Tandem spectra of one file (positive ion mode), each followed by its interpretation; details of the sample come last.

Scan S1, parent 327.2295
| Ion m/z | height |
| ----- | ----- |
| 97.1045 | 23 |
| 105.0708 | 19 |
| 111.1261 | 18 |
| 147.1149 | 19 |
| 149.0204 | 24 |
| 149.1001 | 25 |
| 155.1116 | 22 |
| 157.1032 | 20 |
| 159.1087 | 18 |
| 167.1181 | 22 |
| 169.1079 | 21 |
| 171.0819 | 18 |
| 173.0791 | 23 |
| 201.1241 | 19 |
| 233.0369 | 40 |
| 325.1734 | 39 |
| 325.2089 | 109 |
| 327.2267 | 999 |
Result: Low-mass fragments fit 105.0708 C8H9+. Eluted at 6.4 min.

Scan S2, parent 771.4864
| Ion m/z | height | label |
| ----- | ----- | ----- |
| 104.1049 | 11 |  |
| 121.0637 | 8 | C8H9O+ |
| 165.1266 | 9 | C11H17O+ |
| 175.0406 | 9 |  |
| 184.0730 | 15 | C5H15NO4P+ |
| 292.2158 | 14 |  |
| 327.2306 | 11 |  |
| 341.1870 | 13 |  |
| 365.1340 | 12 |  |
| 457.2986 | 9 |  |
| 467.1794 | 10 | C18H32N2O10P+ |
| 529.1509 | 9 |  |
| 546.3558 | 11 | C28H53NO7P+ |
| 771.4862 | 999 | C40H72N2O10P+ (precursor) |
Result: Tentatively the lipid PS 34:5 (C40H68NO10P, [M+NH4]+). This scan alone may not settle the call. (p = 0.62). Eluted at 6.5 min.

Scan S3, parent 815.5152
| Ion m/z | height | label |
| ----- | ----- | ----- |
| 125.0040 | 39 |  |
| 125.1363 | 27 |  |
| 126.0921 | 29 |  |
| 184.0737 | 913 | C5H15NO4P+ |
| 185.0646 | 40 | C5H13O7+ |
| 186.0835 | 28 |  |
| 204.0976 | 30 |  |
| 264.3217 | 27 |  |
| 327.2106 | 35 |  |
| 365.1421 | 45 |  |
| 419.2976 | 42 | C22H43O7+ |
| 426.3021 | 37 | C27H40NO3+ |
| 447.2634 | 36 |  |
| 462.2727 | 31 |  |
| 490.3137 | 33 |  |
| 512.2816 | 30 |  |
| 546.3472 | 30 |  |
| 815.5125 | 999 | C42H76N2O11P+ (precursor) |
Result: Tentatively the lipid PS 36:5;O (C42H72NO11P, [M+NH4]+). (p = 0.52). Eluted at 6.5 min.

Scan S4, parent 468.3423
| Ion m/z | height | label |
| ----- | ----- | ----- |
| 98.9877 | 999 |  |
| 104.1107 | 74 |  |
| 142.0267 | 167 | C2H9NO4P+ |
| 144.0785 | 58 |  |
| 149.0191 | 56 |  |
| 155.0124 | 683 |  |
| 173.0227 | 261 |  |
| 183.0643 | 61 |  |
| 246.9742 | 56 |  |
| 294.3131 | 137 | C20H40N+ |
| 313.0881 | 55 |  |
| 313.2024 | 57 |  |
| 327.2687 | 98 |  |
| 327.3230 | 165 | C21H43O2+ |
| 407.3103 | 64 |  |
| 409.0732 | 59 |  |
| 425.2695 | 60 |  |
| 425.3054 | 69 | C21H46O6P+ |
Result: Probably LPE O-18:0, C23H50NO6P, as [M+H]+. (p = 0.88). Eluted at 6.5 min.

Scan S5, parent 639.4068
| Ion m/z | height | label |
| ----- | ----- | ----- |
| 171.0603 | 6 |  |
| 292.2316 | 6 |  |
| 319.2176 | 10 |  |
| 325.2108 | 9 |  |
| 327.2270 | 77 | C20H32NaO2+ |
| 328.1687 | 8 |  |
| 328.2302 | 23 |  |
| 331.2312 | 6 |  |
| 333.2371 | 12 |  |
| 335.1255 | 16 |  |
| 339.2210 | 6 |  |
| 343.2237 | 9 | C20H32NaO3+ |
| 365.0898 | 6 |  |
| 365.1478 | 16 |  |
| 366.1335 | 6 |  |
| 375.2105 | 8 |  |
| 553.3170 | 11 |  |
| 639.4074 | 999 | C33H60NaO10+ (precursor) |
Result: Likely formula C33H60O10 ([M+Na]+, ion C33H60NaO10+). This scan alone may not settle the call. (p = 0.77). Eluted at 6.5 min.

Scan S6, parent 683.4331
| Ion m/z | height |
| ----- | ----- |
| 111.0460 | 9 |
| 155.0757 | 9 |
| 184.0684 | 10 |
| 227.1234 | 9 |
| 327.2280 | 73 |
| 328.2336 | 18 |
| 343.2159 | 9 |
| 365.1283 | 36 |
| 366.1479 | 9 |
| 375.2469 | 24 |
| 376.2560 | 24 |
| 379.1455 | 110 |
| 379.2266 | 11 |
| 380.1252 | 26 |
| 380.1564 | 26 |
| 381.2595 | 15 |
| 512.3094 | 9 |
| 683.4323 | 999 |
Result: Ion formula probably C35H64NaO11+. Another ion of the same compound would help confirm this. Eluted at 6.5 min.

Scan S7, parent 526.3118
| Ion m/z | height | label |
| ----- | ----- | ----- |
| 98.9865 | 99 |  |
| 104.0920 | 38 |  |
| 104.1109 | 121 |  |
| 124.9987 | 45 | C2H6O4P+ |
| 154.9910 | 38 |  |
| 155.0130 | 162 |  |
| 173.0242 | 151 |  |
| 184.0188 | 28 |  |
| 184.0746 | 999 |  |
| 185.0802 | 98 |  |
| 258.1035 | 34 |  |
| 267.2682 | 34 |  |
| 341.3027 | 890 | C21H41O3+ |
| 342.3088 | 218 |  |
| 343.3135 | 35 |  |
| 354.2931 | 112 |  |
| 355.3057 | 27 |  |
| 524.3538 | 68 |  |
Result: Tentatively the lipid LPS 18:0 (C24H48NO9P, [M+H]+). (p = 0.57). Eluted at 6.5 min.

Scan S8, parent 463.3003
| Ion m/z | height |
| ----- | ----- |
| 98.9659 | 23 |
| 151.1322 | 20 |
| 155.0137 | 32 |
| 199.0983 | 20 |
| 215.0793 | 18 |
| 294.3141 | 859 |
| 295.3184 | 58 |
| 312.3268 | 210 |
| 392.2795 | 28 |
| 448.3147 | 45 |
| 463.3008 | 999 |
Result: Ion formula probably C25H44NaO6+. Another ion of the same compound would help confirm this. Eluted at 6.5 min.

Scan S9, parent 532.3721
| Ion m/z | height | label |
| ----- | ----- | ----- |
| 104.1078 | 285 | C5H14NO+ |
| 105.1039 | 26 |  |
| 115.0405 | 38 |  |
| 146.0968 | 20 |  |
| 146.9867 | 209 |  |
| 176.9878 | 28 |  |
| 184.0718 | 92 |  |
| 189.1210 | 21 |  |
| 195.0040 | 66 |  |
| 258.1134 | 82 |  |
| 339.2906 | 61 | C21H39O3+ |
| 471.2793 | 26 |  |
| 473.1652 | 27 |  |
| 473.2996 | 999 | C23H47NaO6P+ |
| 474.2990 | 316 |  |
| 475.3038 | 58 |  |
| 530.3761 | 22 |  |
| 532.3750 | 121 | C26H56NNaO6P+ (precursor) |
Result: Probably LPC O-18:0, C26H56NO6P, as [M+Na]+. (p = 0.78). Eluted at 6.6 min.

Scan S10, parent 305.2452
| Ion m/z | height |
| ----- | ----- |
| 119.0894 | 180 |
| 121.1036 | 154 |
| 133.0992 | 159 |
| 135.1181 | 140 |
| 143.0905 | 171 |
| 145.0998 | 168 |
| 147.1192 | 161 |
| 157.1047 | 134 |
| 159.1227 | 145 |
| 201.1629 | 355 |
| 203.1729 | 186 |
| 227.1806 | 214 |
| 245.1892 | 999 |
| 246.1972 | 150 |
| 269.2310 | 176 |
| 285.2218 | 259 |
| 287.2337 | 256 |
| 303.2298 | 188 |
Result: The ion is C20H33O2+. Eluted at 6.6 min.

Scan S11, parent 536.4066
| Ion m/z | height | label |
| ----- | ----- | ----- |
| 104.1100 | 621 |  |
| 109.1008 | 29 |  |
| 125.0023 | 179 |  |
| 133.1006 | 32 |  |
| 144.0568 | 33 |  |
| 150.0977 | 41 |  |
| 166.1144 | 32 |  |
| 176.9926 | 34 |  |
| 184.0390 | 30 |  |
| 184.0733 | 999 | C5H15NO4P+ |
| 200.1394 | 28 |  |
| 217.1928 | 28 |  |
| 258.1132 | 83 |  |
| 309.1950 | 33 |  |
| 314.0940 | 28 |  |
| 327.2236 | 41 |  |
| 395.2506 | 29 |  |
| 493.3515 | 30 |  |
Result: Tentatively the lipid LPC O-20:1 (C28H58NO6P, [M+H]+). (p = 0.54). Eluted at 6.7 min.

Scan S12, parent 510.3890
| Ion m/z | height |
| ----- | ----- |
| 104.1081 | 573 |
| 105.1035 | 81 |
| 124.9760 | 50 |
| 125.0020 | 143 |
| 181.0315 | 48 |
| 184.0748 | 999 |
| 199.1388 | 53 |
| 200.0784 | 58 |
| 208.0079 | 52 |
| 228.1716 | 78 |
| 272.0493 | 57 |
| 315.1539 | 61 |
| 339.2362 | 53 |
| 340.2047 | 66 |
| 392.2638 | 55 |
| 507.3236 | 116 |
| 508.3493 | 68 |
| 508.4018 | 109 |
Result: The ion is C26H57NO6P+. Eluted at 6.8 min.

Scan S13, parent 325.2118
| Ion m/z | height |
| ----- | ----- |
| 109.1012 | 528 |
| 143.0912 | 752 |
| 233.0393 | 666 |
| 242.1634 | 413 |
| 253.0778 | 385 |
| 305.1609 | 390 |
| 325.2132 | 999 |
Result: The ion is C20H30NaO2+. Another ion of the same compound would help confirm this. Eluted at 7.0 min.

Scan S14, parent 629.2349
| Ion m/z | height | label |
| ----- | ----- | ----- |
| 105.0349 | 16 |  |
| 163.0806 | 32 |  |
| 189.0168 | 57 |  |
| 243.0998 | 31 |  |
| 261.1104 | 760 |  |
| 262.1130 | 117 |  |
| 287.0917 | 78 | C16H15O5+ |
| 327.2289 | 47 |  |
| 329.2438 | 35 |  |
| 385.1628 | 23 |  |
| 409.1240 | 542 | C21H22NaO7+ |
| 410.1263 | 112 |  |
| 507.1968 | 259 | C27H32NaO8+ |
| 508.2000 | 85 |  |
| 629.2344 | 999 | C34H38NaO10+ (precursor) |
Result: Likely formula C34H38O10 ([M+Na]+, ion C34H38NaO10+). This scan alone may not settle the call. (p = 0.76). Eluted at 7.0 min.

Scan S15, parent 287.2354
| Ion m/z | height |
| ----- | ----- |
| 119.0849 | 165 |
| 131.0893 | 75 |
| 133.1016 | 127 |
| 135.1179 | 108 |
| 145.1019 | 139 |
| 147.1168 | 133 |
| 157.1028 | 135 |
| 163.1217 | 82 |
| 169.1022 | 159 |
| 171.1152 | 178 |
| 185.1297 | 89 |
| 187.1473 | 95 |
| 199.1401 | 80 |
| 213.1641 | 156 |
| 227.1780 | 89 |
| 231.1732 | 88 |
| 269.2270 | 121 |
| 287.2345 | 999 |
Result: The ion is C20H31O+. Eluted at 7.1 min.

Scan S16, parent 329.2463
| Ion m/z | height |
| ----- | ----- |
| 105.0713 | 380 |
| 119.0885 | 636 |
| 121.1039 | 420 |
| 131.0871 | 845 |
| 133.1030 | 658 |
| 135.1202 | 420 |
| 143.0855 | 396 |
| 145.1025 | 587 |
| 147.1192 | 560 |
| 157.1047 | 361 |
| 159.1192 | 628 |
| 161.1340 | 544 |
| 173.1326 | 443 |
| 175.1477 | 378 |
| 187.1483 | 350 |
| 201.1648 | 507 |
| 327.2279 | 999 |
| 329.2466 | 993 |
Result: The ion is C22H33O2+. This scan alone may not settle the call. Much of the strong signal is not assigned to this ion. Eluted at 7.2 min.

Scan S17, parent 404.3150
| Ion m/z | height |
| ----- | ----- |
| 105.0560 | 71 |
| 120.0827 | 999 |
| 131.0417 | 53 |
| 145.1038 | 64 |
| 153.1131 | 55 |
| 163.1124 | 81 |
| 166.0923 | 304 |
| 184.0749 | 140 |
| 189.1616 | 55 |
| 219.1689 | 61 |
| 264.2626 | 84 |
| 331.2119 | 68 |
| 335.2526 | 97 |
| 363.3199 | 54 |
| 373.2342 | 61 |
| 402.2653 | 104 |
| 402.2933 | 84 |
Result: Ion formula probably C25H42NO3+. Much of the strong signal is not assigned to this ion. Eluted at 7.5 min.

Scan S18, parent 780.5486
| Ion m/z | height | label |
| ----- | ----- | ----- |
| 146.9830 | 999 | C4H4O4P+ |
| 147.9840 | 30 |  |
| 164.9925 | 65 | C2H7NaO5P+ |
| 184.0746 | 759 |  |
| 441.2425 | 29 |  |
| 465.2300 | 79 |  |
| 502.3234 | 25 |  |
| 575.5093 | 236 |  |
| 576.5007 | 100 | C36H66NO4+ |
| 577.5118 | 41 |  |
| 597.4814 | 607 |  |
| 598.4784 | 286 |  |
| 599.4968 | 101 |  |
| 600.5084 | 28 |  |
| 721.4777 | 422 | C39H71NaO8P+ |
| 722.4797 | 186 |  |
| 723.4870 | 77 |  |
| 780.5486 | 466 | C42H80NNaO8P+ (precursor) |
Result: Likely formula C42H80NO8P ([M+Na]+, ion C42H80NNaO8P+). Likely class: Glycerophospholipids. (p = 0.72). Eluted at 7.5 min.

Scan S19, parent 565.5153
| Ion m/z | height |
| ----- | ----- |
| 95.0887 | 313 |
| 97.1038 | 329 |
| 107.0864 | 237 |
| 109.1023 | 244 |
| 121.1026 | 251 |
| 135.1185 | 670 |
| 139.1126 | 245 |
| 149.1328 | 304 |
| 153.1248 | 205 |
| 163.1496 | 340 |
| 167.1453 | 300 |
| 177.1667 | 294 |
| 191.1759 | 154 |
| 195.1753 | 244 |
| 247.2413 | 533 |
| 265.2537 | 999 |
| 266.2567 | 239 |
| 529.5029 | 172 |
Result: The ion is C36H69O4+. This scan alone may not settle the call. Eluted at 7.6 min.

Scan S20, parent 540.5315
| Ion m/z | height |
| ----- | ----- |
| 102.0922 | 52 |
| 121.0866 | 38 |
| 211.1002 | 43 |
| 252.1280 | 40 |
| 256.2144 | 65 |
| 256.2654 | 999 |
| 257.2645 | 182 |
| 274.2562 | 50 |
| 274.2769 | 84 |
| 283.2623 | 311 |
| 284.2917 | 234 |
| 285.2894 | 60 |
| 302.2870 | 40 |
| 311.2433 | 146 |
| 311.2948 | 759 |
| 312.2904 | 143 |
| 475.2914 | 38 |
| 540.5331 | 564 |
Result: Ion formula probably C34H70NO3+. This scan alone may not settle the call. Eluted at 8.0 min.

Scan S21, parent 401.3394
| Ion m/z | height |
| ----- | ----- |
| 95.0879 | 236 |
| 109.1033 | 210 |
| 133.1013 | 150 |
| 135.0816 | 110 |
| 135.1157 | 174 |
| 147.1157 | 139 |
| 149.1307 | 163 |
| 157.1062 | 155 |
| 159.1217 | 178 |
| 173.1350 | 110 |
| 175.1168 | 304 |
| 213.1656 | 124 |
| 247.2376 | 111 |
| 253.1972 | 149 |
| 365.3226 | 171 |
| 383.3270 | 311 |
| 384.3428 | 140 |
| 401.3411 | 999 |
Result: The ion is C27H45O2+. Eluted at 8.0 min.

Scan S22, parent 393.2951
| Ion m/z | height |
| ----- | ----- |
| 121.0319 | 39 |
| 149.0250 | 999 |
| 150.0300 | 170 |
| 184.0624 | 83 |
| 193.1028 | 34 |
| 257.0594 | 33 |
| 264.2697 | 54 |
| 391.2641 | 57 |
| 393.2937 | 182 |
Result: Ion formula probably C22H42NaO4+. This scan alone may not settle the call. Much of the strong signal is not assigned to this ion. Eluted at 8.3 min.

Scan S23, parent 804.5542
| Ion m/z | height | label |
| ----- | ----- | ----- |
| 146.9849 | 228 | C4H4O4P+ |
| 184.0731 | 999 | C5H15NO4P+ |
| 185.0763 | 71 |  |
| 270.9883 | 36 |  |
| 301.1430 | 150 |  |
| 413.2617 | 787 |  |
| 414.2646 | 241 |  |
| 415.2691 | 60 |  |
| 463.3485 | 49 |  |
| 464.3380 | 59 | C27H46NO5+ |
| 465.3479 | 48 | C28H50O3P+ |
| 621.4913 | 188 |  |
| 622.4870 | 46 |  |
| 625.5205 | 48 |  |
| 745.4836 | 57 | C43H70O8P+ |
| 746.4567 | 37 |  |
| 749.5042 | 50 |  |
| 804.5611 | 69 | C46H79NO8P+ (precursor) |
Result: Probably PC 38:7, C46H78NO8P, as [M+H]+. This scan alone may not settle the call. (p = 0.78). Eluted at 8.3 min.

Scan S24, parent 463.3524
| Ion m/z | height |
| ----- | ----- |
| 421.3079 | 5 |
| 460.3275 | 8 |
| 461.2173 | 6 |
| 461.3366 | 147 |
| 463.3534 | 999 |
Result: Ion formula probably C30H48NaO2+. Another ion of the same compound would help confirm this. Eluted at 8.4 min.

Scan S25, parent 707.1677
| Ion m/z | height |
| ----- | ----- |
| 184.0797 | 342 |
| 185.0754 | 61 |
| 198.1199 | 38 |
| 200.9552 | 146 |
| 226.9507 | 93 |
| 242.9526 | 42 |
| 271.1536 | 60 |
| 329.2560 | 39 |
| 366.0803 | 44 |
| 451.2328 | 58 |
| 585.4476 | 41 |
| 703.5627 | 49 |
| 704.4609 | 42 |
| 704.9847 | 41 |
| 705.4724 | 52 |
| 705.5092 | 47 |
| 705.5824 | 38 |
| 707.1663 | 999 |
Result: Likely siloxane background ion. This scan alone may not settle the call. (p = 0.93). Eluted at 8.6 min.

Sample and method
Source given for the study: animalia
Acquired on: maXis
Preparation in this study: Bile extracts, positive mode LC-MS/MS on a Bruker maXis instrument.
Method: positive mode LC-MS/MS, maXis
Material: bile
Project: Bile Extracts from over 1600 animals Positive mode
Keywords: Bile Acids, Animals, Bile Salts
